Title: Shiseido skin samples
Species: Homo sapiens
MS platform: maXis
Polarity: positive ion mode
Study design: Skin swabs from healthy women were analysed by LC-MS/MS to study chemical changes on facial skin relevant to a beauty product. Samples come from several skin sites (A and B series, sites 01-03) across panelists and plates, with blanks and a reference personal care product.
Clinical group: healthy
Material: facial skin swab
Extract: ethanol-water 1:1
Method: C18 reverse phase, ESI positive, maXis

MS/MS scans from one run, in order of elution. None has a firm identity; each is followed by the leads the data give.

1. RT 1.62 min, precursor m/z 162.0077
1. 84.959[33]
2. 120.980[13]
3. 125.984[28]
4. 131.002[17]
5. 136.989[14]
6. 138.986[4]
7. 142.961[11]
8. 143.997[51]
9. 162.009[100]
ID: Reads as inorganic or metal-containing ion. (p = 0.80)

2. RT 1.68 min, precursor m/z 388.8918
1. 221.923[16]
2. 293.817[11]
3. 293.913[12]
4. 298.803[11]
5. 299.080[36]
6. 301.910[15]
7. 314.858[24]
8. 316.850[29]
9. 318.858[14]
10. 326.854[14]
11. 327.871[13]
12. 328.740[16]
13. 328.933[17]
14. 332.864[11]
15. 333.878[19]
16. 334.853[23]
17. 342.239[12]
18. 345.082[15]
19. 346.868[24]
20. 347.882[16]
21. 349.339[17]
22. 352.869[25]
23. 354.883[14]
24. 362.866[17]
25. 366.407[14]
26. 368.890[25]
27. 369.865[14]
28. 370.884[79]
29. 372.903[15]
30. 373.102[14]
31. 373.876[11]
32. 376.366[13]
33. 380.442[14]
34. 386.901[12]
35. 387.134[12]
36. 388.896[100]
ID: Losses from the precursor: H2O to 370.884, 2 H2O to 352.869. Formula: undetermined. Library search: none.

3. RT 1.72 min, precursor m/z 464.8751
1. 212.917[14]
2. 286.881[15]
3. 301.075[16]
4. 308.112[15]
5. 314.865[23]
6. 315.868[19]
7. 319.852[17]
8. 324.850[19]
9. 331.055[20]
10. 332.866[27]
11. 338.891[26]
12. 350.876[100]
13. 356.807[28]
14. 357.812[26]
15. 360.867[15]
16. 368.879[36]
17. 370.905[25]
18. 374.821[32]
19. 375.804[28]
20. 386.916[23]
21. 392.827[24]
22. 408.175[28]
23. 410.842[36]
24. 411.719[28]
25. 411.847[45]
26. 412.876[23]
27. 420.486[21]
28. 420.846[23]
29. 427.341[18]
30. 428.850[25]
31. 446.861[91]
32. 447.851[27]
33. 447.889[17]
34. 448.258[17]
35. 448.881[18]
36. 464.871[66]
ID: Losses from the precursor: NH3 to 447.851, H2O to 446.861, 3 H2O to 410.842. Formula: undetermined. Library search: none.

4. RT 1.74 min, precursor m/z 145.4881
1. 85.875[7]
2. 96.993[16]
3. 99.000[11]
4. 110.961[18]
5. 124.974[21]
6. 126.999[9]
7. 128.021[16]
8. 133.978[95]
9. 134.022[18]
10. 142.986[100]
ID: Reads as inorganic or metal-containing ion. (p = 0.80)

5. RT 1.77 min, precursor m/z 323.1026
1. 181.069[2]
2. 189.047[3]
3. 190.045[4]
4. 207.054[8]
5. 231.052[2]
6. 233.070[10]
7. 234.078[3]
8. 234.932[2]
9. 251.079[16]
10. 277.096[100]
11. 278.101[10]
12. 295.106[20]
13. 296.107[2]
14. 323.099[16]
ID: Losses from the precursor: CO to 295.106, CH2O2 to 277.096. Formula candidates: C10H19N4O6S+ (score 0.10, explains 76%). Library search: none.

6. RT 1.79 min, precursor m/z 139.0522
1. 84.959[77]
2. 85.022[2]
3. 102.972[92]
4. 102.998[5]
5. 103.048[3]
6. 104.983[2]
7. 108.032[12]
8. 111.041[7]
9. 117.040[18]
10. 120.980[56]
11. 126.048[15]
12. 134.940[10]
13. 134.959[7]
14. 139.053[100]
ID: Reads as inorganic or metal-containing ion. (p = 0.80)

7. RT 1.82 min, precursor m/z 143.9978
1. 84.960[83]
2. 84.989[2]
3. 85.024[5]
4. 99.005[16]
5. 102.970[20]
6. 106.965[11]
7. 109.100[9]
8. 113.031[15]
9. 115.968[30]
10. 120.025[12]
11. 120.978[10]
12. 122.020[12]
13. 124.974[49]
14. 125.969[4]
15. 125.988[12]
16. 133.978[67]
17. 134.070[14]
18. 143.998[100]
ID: Reads as inorganic or metal-containing ion. (p = 0.80)

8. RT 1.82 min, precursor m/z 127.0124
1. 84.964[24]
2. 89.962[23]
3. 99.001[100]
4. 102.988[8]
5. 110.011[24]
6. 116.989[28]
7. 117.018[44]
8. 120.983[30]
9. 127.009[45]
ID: Reads as inorganic or metal-containing ion. This scan alone may not settle the call. (p = 0.67)

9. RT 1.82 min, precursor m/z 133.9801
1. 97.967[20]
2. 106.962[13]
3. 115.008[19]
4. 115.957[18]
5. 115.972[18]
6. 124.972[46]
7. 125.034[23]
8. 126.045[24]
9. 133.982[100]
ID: Reads as inorganic or metal-containing ion. This scan alone may not settle the call. (p = 0.73)

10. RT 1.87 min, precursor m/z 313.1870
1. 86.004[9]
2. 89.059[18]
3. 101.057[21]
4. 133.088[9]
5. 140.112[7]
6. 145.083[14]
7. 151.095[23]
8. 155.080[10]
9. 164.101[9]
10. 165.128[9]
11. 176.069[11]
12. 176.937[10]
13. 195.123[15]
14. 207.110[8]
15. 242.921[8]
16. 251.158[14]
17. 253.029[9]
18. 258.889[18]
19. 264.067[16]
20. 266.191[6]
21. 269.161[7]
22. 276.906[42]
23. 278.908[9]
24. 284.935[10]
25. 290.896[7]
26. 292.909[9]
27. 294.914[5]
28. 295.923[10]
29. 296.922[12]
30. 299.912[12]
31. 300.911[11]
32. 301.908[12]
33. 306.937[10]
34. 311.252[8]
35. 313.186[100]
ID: Ion formula probably C13H29O8+. This scan alone may not settle the call.

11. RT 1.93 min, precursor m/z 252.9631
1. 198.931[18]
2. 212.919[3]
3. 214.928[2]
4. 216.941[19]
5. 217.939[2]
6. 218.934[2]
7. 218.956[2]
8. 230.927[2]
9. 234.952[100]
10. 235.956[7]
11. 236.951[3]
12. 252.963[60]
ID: Reads as inorganic or metal-containing ion. (p = 0.80)

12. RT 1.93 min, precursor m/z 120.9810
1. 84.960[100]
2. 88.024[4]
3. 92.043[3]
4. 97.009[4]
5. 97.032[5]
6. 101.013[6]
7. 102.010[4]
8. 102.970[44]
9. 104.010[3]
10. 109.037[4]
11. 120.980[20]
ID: Reads as inorganic or metal-containing ion. This scan alone may not settle the call. (p = 0.75)

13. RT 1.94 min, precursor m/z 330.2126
1. 89.054[8]
2. 189.108[8]
3. 195.116[6]
4. 203.906[6]
5. 207.125[7]
6. 224.889[7]
7. 224.941[5]
8. 225.130[8]
9. 251.159[5]
10. 253.889[10]
11. 254.875[10]
12. 254.907[5]
13. 255.869[4]
14. 258.893[6]
15. 259.152[7] (C13H23O5+ (loss of H9NO3))
16. 260.086[6]
17. 261.944[9]
18. 276.908[20]
19. 277.911[5]
20. 285.992[6]
21. 286.909[5]
22. 294.906[9]
23. 308.912[8]
24. 310.903[5]
25. 311.954[6]
26. 312.926[9]
27. 313.185[100] (C13H29O8+ (loss of NH3))
28. 313.924[5]
29. 314.186[23]
30. 314.221[10]
31. 315.944[8]
32. 317.905[7]
33. 319.992[6]
34. 328.112[5]
35. 328.222[7]
36. 328.333[7]
ID: Ion formula probably C13H32NO8+. Another ion of the same compound would help confirm this. (p = 0.76)

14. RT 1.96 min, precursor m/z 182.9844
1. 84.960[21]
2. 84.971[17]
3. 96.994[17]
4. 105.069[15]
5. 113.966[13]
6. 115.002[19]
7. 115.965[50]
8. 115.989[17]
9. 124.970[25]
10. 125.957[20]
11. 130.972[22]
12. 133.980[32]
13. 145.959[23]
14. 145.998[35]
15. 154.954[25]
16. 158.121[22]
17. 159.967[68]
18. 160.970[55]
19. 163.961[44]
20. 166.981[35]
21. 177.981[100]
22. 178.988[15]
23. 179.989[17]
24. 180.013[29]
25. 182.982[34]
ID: Reads as inorganic or metal-containing ion. This scan alone may not settle the call. (p = 0.75)

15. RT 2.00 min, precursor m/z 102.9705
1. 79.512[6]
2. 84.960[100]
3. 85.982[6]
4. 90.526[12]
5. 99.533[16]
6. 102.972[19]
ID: Reads as inorganic or metal-containing ion. This scan alone may not settle the call. (p = 0.78)

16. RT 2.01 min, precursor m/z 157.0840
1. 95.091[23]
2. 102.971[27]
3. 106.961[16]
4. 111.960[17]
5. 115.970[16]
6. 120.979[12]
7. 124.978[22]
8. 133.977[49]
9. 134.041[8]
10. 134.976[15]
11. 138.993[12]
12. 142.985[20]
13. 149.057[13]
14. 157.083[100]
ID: Ion formula probably C6H14NaO3+. This scan alone may not settle the call. Some main peaks are unassigned, so the spectrum may be mixed.
